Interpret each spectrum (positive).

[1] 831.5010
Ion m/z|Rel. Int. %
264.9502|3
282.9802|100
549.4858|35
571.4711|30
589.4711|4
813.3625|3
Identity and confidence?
Ion formula probably C41H77NaO13P+. This scan alone may not settle the call. Retention time: 14.8 min.

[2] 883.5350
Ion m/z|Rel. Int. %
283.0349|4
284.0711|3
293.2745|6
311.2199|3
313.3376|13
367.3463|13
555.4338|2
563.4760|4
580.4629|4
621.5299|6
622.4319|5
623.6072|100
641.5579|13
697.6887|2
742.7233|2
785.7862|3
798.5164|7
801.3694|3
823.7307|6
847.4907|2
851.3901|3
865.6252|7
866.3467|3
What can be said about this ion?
Ion formula probably C47H80O13P+. This scan alone may not settle the call. Retention time: 14.8 min.

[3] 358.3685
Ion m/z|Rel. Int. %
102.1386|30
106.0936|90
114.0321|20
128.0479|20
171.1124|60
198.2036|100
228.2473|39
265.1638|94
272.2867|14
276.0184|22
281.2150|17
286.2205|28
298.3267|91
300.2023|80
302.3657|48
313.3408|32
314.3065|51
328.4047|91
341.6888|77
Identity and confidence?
Ion formula probably C22H48NO2+. Retention time: 14.8 min.

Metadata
Organism or sample type: Homo sapiens
Instrument: LTQ Orbitrap Velos
Study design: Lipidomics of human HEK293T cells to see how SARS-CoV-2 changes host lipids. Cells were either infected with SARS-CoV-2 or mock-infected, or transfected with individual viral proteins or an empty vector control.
This injection: treatment: viral protein orf9b plasmid; time: 48 h; material: cells; strain: HEK293T
Data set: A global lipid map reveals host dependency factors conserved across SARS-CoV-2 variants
